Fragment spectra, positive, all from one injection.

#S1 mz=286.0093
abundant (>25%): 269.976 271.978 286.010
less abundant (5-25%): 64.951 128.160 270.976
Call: Likely inorganic or metal-containing ion. A better scan would help confirm this. Estimated probability 0.78. Retention 12 s.

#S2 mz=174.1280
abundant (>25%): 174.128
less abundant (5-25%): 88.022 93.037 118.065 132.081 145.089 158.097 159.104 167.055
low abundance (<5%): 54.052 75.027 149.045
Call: Tentatively 2,2,4-Trimethyl-1,2-dihydroquinoline, CC1=CC(C)(C)Nc2ccccc21 or a related isomer (C12H15N, [M+H]+). Estimated probability 0.60. Retention 14 s.
Annotated peaks: 174.128 precursor | 159.104 C11H13N+• | 158.097 C11H12N+ (CH4 lost) | 145.089 C10H11N+• | 132.081 C9H10N+ (C3H6 lost) | 118.065 C8H8N+ (C4H8 lost)
Possible structures for C12H15N [M+H]+ (probability): 2,2,4-Trimethyl-1,2-dihydroquinoline, CC1=CC(C)(C)Nc2ccccc21: 40% | not listed: 60%

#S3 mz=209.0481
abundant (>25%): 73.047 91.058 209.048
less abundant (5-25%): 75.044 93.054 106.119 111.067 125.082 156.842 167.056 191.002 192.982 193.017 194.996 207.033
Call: Likely metal adduct ion. Estimated probability 0.97. Retention 14 s.

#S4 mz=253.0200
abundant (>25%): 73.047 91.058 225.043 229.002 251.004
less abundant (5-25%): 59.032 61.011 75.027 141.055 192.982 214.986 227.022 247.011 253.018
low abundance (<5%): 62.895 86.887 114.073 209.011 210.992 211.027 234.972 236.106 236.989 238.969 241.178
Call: Reads as iron adduct ion (FeC7H17O4S+). Estimated probability 0.92. Retention 14 s.

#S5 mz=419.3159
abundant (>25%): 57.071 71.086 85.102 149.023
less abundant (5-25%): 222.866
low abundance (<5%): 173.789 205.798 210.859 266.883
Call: C26H43O4+; most likely C26H42O4 as [M+H]+. No structure assigned. Likely class: Benzene and substituted derivatives. Estimated probability 0.98. Retention 15 s.
Annotated peaks: 149.023 C8H5O3+ | 85.102 C6H13+ | 71.086 C5H11+ | 57.071 C4H9+
Possible structures for C26H42O4 [M+H]+ (probability): Diisononyl phthalate, CC(C)CCCCCCOC(=O)c1ccccc1C(=O)OCCCCCCC(C)C: 30% | Bis(3,5,5-trimethylhexyl) phthalate, CC(CCOC(=O)c1ccccc1C(=O)OCCC(C)CC(C)(C)C)CC(C)(C)C: 5% | bis(2,4-dimethylheptyl) benzene-1,2-dicarboxylate, CCCC(C)CC(C)COC(=O)c1ccccc1C(=O)OCC(C)CC(C)CCC: 3% | not listed: 62%

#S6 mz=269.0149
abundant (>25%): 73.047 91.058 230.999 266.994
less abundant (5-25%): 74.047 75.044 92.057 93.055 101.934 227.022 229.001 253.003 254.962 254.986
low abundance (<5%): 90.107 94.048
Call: Not annotated. Retention 16 s.

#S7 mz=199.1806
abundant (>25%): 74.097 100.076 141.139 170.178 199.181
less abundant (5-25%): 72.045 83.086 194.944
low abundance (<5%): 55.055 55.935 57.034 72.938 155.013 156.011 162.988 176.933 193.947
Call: C11H23N2O+; most likely C11H22N2O as [M+H]+. No structure assigned. Estimated probability 0.81. Retention 17 s.
Annotated peaks: 199.181 precursor | 141.139 C8H17N2+ (C3H6O lost) | 100.076 C5H10NO+ (C6H13N lost) | 83.086 C6H11+ (C5H12N2O lost) | 74.097 C4H12N+ (C7H11NO lost) | 72.045 C3H6NO+ (C8H17N lost)
Possible structures for C11H22N2O [M+H]+ (probability): 3-cyclohexyl-1,1-diethylurea, CCN(CC)C(=O)NC1CCCCC1: 33% | not listed: 67%

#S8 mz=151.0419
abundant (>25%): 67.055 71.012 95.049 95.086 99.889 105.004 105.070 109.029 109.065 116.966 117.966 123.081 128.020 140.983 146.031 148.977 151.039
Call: Tentative composition C8H7O3+. Much of the strong signal is not assigned to this ion. Retention 18 s.

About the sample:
Mass spectrometer: Q Exactive HF
Preparation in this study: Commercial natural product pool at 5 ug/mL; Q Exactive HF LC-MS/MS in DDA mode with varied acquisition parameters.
Sample: material: commercial natural products pool; dose: 5 ug/mL; method: DDA, monoisotopic selection on
Title: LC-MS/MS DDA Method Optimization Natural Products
